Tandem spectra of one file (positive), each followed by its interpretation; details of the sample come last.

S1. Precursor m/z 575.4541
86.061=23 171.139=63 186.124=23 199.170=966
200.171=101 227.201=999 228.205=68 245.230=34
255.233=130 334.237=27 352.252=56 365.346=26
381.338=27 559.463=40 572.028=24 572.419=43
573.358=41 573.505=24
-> Ion formula probably C32H63O8+. This scan alone may not settle the call. (p = 0.82). tR 523 s.
Peaks:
- 171.139: C10H19O2+
- 199.170: C12H23O2+
- 227.201: C14H27O2+

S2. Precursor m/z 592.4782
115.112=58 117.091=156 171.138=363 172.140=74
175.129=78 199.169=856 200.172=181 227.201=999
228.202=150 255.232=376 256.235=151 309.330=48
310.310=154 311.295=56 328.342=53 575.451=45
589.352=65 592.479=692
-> Ion formula probably C32H66NO8+. Another ion of the same compound would help confirm this. (p = 0.68). tR 524 s.
Peaks:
- 115.112: C7H15O+
- 117.091: C6H13O2+
- 171.138: C10H19O2+
- 199.169: C12H23O2+
- 227.201: C14H27O2+
- 255.232: C16H31O2+
- 310.310: C20H40NO+
- 311.295: C20H39O2+
- 575.451: C32H63O8+
- 592.479: C32H66NO8+ precursor

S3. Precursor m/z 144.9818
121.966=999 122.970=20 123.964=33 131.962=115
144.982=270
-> Reads as inorganic or metal-containing ion. (p = 0.80). tR 525 s.

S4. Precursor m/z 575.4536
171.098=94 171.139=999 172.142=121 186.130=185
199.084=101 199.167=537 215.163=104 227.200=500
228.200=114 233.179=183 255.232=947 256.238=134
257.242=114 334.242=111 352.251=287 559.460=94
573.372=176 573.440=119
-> Ion formula probably C32H63O8+. This scan alone may not settle the call. tR 525 s.

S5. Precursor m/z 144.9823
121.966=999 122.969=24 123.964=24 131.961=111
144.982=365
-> Reads as inorganic or metal-containing ion. (p = 0.80). tR 525 s.

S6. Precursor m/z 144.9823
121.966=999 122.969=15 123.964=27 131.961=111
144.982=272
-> Reads as inorganic or metal-containing ion. (p = 0.80). tR 526 s.

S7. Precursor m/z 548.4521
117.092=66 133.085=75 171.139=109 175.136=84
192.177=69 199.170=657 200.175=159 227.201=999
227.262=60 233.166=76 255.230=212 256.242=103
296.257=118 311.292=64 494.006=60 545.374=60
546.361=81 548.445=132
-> Ion formula probably C30H62NO7+. (p = 0.85). tR 526 s.
Peaks:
- 171.139: C10H19O2+
- 227.201: C14H27O2+
- 255.230: C16H31O2+
- 296.257: C18H34NO2+
- 311.292: C20H39O2+
- 548.445: C30H62NO7+ precursor

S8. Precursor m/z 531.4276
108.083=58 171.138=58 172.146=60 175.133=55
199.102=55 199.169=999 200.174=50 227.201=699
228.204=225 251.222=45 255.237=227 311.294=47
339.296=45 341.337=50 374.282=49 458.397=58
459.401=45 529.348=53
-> Ion formula C30H59O7+; adduct and structure open. This scan alone may not settle the call. (p = 0.90). tR 527 s.
Peaks:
- 171.138: C10H19O2+
- 175.133: C9H19O3+
- 199.169: C12H23O2+
- 227.201: C14H27O2+
- 311.294: C20H39O2+
- 459.401: C27H55O5+

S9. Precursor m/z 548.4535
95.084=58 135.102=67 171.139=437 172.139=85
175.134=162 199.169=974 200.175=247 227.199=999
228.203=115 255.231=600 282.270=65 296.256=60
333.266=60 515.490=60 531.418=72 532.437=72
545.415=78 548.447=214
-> Ion formula probably C30H62NO7+. This scan alone may not settle the call. (p = 0.81). tR 527 s.
Peaks:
- 135.102: C6H15O3+
- 175.134: C9H19O3+
- 199.169: C12H23O2+
- 227.199: C14H27O2+
- 255.231: C16H31O2+
- 296.256: C18H34NO2+
- 548.447: C30H62NO7+ precursor

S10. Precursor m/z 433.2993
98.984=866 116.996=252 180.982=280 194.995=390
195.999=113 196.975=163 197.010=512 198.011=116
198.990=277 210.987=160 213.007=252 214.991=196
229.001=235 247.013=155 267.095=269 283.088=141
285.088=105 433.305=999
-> Formula: undetermined. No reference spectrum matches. tR 528 s.

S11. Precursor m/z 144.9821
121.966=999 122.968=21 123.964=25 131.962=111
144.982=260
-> Reads as inorganic or metal-containing ion. (p = 0.80). tR 528 s.

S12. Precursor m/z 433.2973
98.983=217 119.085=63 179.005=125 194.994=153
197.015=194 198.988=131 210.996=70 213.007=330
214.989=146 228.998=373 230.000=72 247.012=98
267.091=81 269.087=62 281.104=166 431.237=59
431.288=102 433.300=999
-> Low-mass fragments fit 119.085 C9H11+. Formula: undetermined. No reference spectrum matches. tR 528 s.

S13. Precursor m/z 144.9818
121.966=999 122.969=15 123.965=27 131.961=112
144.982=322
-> Reads as inorganic or metal-containing ion. (p = 0.80). tR 529 s.

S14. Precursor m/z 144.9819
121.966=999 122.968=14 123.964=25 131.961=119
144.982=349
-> Reads as inorganic or metal-containing ion. (p = 0.80). tR 530 s.

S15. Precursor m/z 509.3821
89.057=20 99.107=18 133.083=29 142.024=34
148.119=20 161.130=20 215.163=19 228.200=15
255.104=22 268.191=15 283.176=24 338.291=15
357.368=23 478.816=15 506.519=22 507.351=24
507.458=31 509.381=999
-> Ion formula probably C30H53O6+. This scan alone may not settle the call. tR 532 s.

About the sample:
Source: Homo sapiens
MS platform: maXis impact HD
Material: stool (fecal swab)
Method: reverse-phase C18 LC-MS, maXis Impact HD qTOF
Extract: 90% ethanol-water
Data set: American Gut Phase 1 - Metabolomics
Accession: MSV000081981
